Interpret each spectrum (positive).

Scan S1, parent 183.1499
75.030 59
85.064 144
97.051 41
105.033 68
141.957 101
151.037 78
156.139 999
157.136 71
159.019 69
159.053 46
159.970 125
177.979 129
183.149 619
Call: Ion formula C10H19N2O+; adduct and structure open. A better scan would help confirm this. Elutes at 3.0 min.

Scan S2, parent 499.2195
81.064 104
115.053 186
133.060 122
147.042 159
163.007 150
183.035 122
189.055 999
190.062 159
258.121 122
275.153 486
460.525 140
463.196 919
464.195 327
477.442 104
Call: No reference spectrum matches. No formula scored well. Neutral losses: 2 H2O to 463.196. Fragments with one fitting formula: 115.053 C9H7+. Elutes at 3.2 min.

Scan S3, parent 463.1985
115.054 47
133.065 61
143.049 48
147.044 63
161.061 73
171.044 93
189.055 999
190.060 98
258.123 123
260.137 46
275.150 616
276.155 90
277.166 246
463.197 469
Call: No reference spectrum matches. Tentative formulas, best first: C25H27N4O5+, score 0.19. Elutes at 3.3 min.

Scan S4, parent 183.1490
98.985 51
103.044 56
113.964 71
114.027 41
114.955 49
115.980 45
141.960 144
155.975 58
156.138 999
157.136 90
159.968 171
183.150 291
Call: Ion C10H19N2O+, likely [M+H]+ of C10H18N2O; structure open. A better scan would help confirm this. Elutes at 3.0 min.
Fragment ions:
  183.150 precursor
  156.138 C9H18NO+ (HCN lost)

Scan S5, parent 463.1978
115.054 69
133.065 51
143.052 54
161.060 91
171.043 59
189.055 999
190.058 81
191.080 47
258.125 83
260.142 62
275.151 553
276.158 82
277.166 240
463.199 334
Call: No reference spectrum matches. Tentative formulas, best first: C25H27N4O5+, score 0.48. Fragments with one fitting formula: 115.054 C9H7+. Elutes at 3.3 min.

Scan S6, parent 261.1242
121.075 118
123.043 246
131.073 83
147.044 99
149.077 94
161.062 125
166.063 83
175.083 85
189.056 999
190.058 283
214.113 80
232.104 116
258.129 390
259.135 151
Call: Best ion formula, uncertain: C14H17N2O3+. Elutes at 3.4 min.

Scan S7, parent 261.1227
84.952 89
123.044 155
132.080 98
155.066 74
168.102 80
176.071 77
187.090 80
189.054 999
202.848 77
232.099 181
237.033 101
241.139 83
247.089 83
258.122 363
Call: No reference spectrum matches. No formula scored well. Fragments with one fitting formula: 132.080 C9H10N+, 123.044 C7H7O2+. Elutes at 3.4 min.

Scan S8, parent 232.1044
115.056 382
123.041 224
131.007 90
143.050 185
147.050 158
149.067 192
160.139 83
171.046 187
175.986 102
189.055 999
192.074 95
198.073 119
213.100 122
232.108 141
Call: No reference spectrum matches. No formula scored well. Elutes at 3.3 min.

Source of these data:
Species: Homo sapiens
Mass spectrometer: impact
Study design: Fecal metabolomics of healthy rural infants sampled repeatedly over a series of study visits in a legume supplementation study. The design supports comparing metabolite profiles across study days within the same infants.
Time: day 0
Material: feces
Method: C18 reverse phase, ESI positive, Maxis Impact HD
Clinical group: healthy
Extract: ethanol-water (9:1)
Project: Malawi Legume Study
Accession: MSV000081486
